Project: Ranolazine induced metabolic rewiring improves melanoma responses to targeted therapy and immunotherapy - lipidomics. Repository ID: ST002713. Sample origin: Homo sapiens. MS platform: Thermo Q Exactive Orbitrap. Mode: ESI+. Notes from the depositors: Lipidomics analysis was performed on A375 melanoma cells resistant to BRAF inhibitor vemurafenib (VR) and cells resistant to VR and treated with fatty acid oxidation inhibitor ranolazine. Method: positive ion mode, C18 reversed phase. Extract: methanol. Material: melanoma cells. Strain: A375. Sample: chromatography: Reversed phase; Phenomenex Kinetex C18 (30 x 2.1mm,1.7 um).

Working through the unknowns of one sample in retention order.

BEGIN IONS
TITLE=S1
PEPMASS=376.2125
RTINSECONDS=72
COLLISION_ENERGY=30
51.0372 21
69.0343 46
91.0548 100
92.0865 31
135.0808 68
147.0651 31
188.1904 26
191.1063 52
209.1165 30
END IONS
[M+NH4]+ of C21H26O5; probably Bisphenol A (2,3-dihydroxypropyl) glycidyl ether, CC(C)(c1ccc(OCC(O)CO)cc1)c1ccc(OCC2CO2)cc1 or a near isomer. Class: Benzene and substituted derivatives. This scan alone may not settle the call. Estimated probability 0.83. The spectrum may be mixed.
Peaks:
- m/z 69.0343 C4H5O+
- m/z 91.0548 C7H7+
- m/z 135.0808 C9H11O+
- m/z 147.0651 C6H11O4+
Candidates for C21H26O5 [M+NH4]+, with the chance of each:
- Bisphenol A (2,3-dihydroxypropyl) glycidyl ether, CC(C)(c1ccc(OCC(O)CO)cc1)c1ccc(OCC2CO2)cc1 (0.43)
- other (0.57)

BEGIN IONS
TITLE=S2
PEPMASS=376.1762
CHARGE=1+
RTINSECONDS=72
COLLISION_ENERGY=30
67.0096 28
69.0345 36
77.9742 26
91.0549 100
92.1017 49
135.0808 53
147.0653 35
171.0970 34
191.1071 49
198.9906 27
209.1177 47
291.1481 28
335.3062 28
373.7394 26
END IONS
Best ion formula, uncertain: C20H26NO6+. Another ion of the same compound would help confirm this. Estimated probability 0.88. The spectrum may be mixed.
Peaks:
- m/z 69.0345 C4H5O+
- m/z 91.0549 C7H7+
- m/z 135.0808 C9H11O+
- m/z 147.0653 C6H11O4+
- m/z 191.1071 C12H15O2+
- m/z 209.1177 C12H17O3+
- m/z 291.1481 C16H21NO4+•

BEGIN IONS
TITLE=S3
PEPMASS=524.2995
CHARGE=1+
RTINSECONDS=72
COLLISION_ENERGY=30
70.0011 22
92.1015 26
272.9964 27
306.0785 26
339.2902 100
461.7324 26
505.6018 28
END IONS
Best ion formula, uncertain: C24H47NO9P+. Much of the strong signal is not assigned to this ion.

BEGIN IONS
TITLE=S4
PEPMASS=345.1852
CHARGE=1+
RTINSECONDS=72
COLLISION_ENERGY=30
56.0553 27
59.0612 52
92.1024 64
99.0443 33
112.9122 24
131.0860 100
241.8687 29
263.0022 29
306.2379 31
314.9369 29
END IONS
By mass alone: 131.0860 C10H11+, 99.0443 C5H7O2+, 59.0612 C2H7N2+.

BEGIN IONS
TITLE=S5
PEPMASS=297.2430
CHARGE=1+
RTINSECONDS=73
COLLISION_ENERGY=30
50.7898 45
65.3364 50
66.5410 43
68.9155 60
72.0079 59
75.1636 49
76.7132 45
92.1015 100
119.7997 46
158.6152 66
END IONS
The ion is C18H33O3+. This scan alone may not settle the call. Much of the strong signal is not assigned to this ion. The spectrum may be mixed.

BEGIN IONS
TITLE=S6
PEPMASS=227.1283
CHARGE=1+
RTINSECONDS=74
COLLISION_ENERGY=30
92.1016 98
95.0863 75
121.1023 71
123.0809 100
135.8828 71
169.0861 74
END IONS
Likely formula C12H18O4 ([M+H]+, ion C12H19O4+). Estimated probability 0.71. The spectrum may be mixed.
Peaks:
- m/z 95.0863 C7H11+
- m/z 121.1023 C9H13+
- m/z 123.0809 C8H11O+
- m/z 169.0861 C9H13O3+ loss of C3H6O
Candidates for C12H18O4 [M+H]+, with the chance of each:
- bis(prop-2-enyl) hexanedioate, C=CCOC(=O)CCCCC(=O)OCC=C (0.12)
- other (0.88)

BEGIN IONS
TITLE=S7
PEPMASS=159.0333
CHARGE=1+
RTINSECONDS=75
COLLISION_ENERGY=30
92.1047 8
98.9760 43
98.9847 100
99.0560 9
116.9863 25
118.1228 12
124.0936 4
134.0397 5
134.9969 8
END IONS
Reads as inorganic or metal-containing ion. Estimated probability 0.80. The spectrum may be mixed.

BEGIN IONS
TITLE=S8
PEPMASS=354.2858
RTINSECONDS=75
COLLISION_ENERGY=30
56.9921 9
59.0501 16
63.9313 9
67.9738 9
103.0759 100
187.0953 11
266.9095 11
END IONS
Best ion formula, uncertain: C17H40NO6+. Class: Organooxygen compounds. This scan alone may not settle the call. Estimated probability 0.69.
Peaks:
- m/z 59.0501 C3H7O+
- m/z 103.0759 C5H11O2+
Candidates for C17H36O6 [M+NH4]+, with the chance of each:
- CCCCCCOCCOCCOCCOCCOCCOC (0.14)
- other (0.86)

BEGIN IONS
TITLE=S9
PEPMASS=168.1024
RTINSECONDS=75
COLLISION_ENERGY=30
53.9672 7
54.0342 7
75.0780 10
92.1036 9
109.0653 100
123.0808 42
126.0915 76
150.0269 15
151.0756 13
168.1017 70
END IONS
Likely formula C9H13NO2 ([M+H]+, ion C9H14NO2+). Estimated probability 0.76.
Peaks:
- m/z 54.0342 C3H4N+
- m/z 109.0653 C7H9O+ loss of C2H5NO
- m/z 123.0808 C8H11O+ loss of CH3NO
- m/z 126.0915 C7H12NO+ loss of C2H2O
- m/z 151.0756 C9H11O2+ loss of NH3
- m/z 168.1017 C9H14NO2+ (precursor)
Candidates, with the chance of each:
- Azaspirodecanedione, O=C1CC2(CCCC2)CC(=O)N1 as [M+H]+ (0.48)
- p-Tolyl acetate, CC(=O)Oc1ccc(C)cc1 as [M+NH4]+ (0.12)
- o-Tolyl acetate, CC(=O)Oc1ccccc1C as [M+NH4]+ (0.04)
- other (0.36)

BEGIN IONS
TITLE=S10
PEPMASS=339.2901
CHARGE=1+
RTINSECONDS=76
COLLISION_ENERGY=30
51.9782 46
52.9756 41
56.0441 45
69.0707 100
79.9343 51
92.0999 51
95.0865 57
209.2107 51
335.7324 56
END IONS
Best ion formula, uncertain: C21H39O3+. Much of the strong signal is not assigned to this ion.

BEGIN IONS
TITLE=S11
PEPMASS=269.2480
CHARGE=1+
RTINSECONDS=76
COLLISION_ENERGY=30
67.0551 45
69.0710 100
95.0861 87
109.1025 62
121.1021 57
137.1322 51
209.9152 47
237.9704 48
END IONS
Likely formula C17H32O2 ([M+H]+, ion C17H33O2+). Estimated probability 0.80. The spectrum may be mixed.
Peaks:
- m/z 67.0551 C5H7+
- m/z 69.0710 C5H9+
- m/z 95.0861 C7H11+
- m/z 109.1025 C8H13+
- m/z 121.1021 C9H13+

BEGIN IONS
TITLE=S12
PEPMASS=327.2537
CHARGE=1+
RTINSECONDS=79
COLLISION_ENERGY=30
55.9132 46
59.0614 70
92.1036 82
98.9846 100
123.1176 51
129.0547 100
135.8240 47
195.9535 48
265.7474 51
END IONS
Best ion formula, uncertain: C19H35O4+. Much of the strong signal is not assigned to this ion.

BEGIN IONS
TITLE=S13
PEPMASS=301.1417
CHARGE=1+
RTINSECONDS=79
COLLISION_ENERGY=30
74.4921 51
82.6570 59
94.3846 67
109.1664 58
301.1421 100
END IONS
The ion is C16H22NaO4+. Another ion of the same compound would help confirm this. Much of the strong signal is not assigned to this ion.

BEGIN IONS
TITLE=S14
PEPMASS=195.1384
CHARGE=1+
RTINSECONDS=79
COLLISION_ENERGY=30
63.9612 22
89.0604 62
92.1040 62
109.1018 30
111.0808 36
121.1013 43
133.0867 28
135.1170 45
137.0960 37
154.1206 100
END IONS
Likely formula C12H18O2 ([M+H]+, ion C12H19O2+). Estimated probability 0.95. The spectrum may be mixed.
Peaks:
- m/z 109.1018 C8H13+ loss of C4H6O2
- m/z 111.0808 C7H11O+ loss of C5H8O
- m/z 121.1013 C9H13+ loss of C3H6O2
- m/z 135.1170 C10H15+ loss of C2H4O2
- m/z 137.0960 C9H13O+ loss of C3H6O
Candidates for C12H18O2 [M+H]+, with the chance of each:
- C=C(C)C1CC=C(C)C(OC(C)=O)C1 (0.10)
- other (0.90)

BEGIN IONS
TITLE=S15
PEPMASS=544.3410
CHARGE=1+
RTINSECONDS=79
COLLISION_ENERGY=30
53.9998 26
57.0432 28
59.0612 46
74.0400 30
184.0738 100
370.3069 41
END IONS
Best ion formula, uncertain: C28H51NO7P+. This scan alone may not settle the call.

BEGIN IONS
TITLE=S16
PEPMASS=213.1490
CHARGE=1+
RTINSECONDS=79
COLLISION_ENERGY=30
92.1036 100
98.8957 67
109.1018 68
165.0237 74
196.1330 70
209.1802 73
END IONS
The ion is C12H21O3+. This scan alone may not settle the call. Much of the strong signal is not assigned to this ion. The spectrum may be mixed.

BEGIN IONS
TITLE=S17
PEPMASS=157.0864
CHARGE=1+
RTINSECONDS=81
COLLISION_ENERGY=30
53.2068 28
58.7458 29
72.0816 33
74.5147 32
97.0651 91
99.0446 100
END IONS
Best ion formula, uncertain: C8H13O3+. Estimated probability 0.54. The spectrum may be mixed.
Peaks:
- m/z 97.0651 C6H9O+ loss of C2H4O2
- m/z 99.0446 C5H7O2+ loss of C3H6O
Candidates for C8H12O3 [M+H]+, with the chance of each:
- octane-2,4,7-trione, CC(=O)CCC(=O)CC(C)=O (0.18)
- other (0.82)

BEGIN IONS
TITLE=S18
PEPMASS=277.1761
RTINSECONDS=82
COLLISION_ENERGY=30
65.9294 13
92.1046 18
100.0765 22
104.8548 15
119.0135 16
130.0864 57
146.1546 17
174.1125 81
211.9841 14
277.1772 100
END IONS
Best ion formula, uncertain: C12H25N2O5+. This scan alone may not settle the call. Estimated probability 0.81.
Peaks:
- m/z 100.0765 C5H10NO+
- m/z 130.0864 C6H12NO2+
- m/z 146.1546 C8H20NO+
- m/z 174.1125 C8H16NO3+
- m/z 277.1772 C12H25N2O5+ (precursor)

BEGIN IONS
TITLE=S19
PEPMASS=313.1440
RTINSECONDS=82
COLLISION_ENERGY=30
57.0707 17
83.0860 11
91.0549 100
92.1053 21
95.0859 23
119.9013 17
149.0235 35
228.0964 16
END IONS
[M+H]+ of C19H20O4; probably Benzyl butyl phthalate, CCCCOC(=O)c1ccccc1C(=O)OCc1ccccc1 or a near isomer. Class: Benzene and substituted derivatives. Estimated probability 0.90. The spectrum may be mixed.
Peaks:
- m/z 57.0707 C4H9+
- m/z 83.0860 C6H11+
- m/z 91.0549 C7H7+
- m/z 95.0859 C7H11+
- m/z 149.0235 C8H5O3+
Candidates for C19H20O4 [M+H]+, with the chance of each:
- Benzyl butyl phthalate, CCCCOC(=O)c1ccccc1C(=O)OCc1ccccc1 (0.90)
- other (0.10)

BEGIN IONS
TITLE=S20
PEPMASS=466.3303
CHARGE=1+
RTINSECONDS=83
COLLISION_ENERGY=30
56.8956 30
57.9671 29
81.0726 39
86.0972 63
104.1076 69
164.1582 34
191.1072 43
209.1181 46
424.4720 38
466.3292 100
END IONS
A weak lead: LPC O-15:1, C23H48NO6P, [M+H]+. This scan alone may not settle the call. Estimated probability 0.63.
Peaks:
- m/z 86.0972 C5H12N+
- m/z 104.1076 C5H14NO+
- m/z 191.1072 C12H15O2+
- m/z 209.1181 C12H17O3+
- m/z 466.3292 C23H49NO6P+ (precursor)

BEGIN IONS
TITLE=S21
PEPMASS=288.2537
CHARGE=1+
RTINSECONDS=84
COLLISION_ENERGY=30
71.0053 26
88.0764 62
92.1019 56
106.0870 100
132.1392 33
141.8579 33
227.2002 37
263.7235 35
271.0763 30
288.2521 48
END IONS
Tentatively Lauryl diethanolamide, CCCCCCCCCCCC(=O)N(CCO)CCO or a related isomer (C16H33NO3, [M+H]+).

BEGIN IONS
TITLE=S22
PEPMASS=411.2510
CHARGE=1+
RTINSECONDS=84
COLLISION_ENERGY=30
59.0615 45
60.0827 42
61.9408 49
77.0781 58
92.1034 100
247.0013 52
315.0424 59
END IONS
The ion is C21H40KO5+. Another ion of the same compound would help confirm this. Much of the strong signal is not assigned to this ion.

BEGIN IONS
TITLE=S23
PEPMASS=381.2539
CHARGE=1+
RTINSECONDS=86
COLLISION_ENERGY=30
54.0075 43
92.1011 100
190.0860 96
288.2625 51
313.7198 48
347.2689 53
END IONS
Best ion formula, uncertain: C24H33N2O2+. This scan alone may not settle the call. Much of the strong signal is not assigned to this ion. The spectrum may be mixed.

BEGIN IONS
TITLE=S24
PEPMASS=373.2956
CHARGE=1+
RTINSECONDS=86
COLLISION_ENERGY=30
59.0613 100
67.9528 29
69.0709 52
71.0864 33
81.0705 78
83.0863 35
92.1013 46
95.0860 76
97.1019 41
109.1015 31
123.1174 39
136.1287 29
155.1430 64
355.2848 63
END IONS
The ion is C21H41O5+. Estimated probability 0.94.
Peaks:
- m/z 69.0709 C5H9+
- m/z 71.0864 C5H11+
- m/z 81.0705 C6H9+
- m/z 83.0863 C6H11+
- m/z 95.0860 C7H11+
- m/z 97.1019 C7H13+
- m/z 109.1015 C8H13+
- m/z 123.1174 C9H15+
- m/z 155.1430 C10H19O+

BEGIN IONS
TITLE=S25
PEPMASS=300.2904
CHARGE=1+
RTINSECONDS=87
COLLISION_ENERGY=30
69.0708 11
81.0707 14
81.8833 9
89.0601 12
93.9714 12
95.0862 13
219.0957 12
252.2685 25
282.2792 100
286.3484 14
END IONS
The ion is C18H38NO2+.

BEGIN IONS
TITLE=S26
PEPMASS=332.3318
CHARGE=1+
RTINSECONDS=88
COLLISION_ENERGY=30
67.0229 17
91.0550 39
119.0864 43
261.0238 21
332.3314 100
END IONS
Best ion formula, uncertain: C23H42N+. Estimated probability 0.83.
Peaks:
- m/z 91.0550 C7H7+
- m/z 119.0864 C9H11+
- m/z 332.3314 C23H42N+ (precursor)
Candidates, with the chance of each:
- dodecyl-[(4-ethylphenyl)methyl]-dimethylazanium, CCCCCCCCCCCC[N+](C)(C)Cc1ccc(CC)cc1 as [M]+ (0.08)
- 17-phenylheptadecan-1-amine, NCCCCCCCCCCCCCCCCCc1ccccc1 as [M+H]+ (0.05)
- Benzyl-dimethyl-tetradecylammonium, CCCCCCCCCCCCCC[N+](C)(C)Cc1ccccc1 as [M]+ (0.04)
- other (0.83)

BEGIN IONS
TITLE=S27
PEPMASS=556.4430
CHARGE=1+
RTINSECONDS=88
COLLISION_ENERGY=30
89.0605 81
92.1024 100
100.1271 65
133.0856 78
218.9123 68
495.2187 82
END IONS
Best ion formula, uncertain: C28H62NO9+. Much of the strong signal is not assigned to this ion.

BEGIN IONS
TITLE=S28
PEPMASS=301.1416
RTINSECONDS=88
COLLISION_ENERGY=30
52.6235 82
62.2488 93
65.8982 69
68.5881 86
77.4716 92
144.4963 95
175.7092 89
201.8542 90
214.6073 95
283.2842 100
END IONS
The ion is C16H22NaO4+. Another ion of the same compound would help confirm this. Much of the strong signal is not assigned to this ion.

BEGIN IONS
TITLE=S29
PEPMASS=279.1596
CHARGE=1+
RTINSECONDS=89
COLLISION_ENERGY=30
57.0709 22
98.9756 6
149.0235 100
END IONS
[M+H]+ of C16H22O4; best candidate, uncertain: MEHP, CCCCC(CC)COC(=O)c1ccccc1C(=O)O. Class: Benzene and substituted derivatives. Estimated probability 0.54.
Peaks:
- m/z 57.0709 C4H9+
- m/z 149.0235 C8H5O3+
Candidates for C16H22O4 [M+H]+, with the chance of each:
- MEHP, CCCCC(CC)COC(=O)c1ccccc1C(=O)O (0.54)
- Dibutyl phthalate, CCCCOC(=O)c1ccccc1C(=O)OCCCC (0.08)
- Octyl hydrogen phthalate, CCCCCCCCOC(=O)c1ccccc1C(=O)O (0.06)
- Diisobutyl phthalate, CC(C)COC(=O)c1ccccc1C(=O)OCC(C)C (0.04)
- other (0.28)
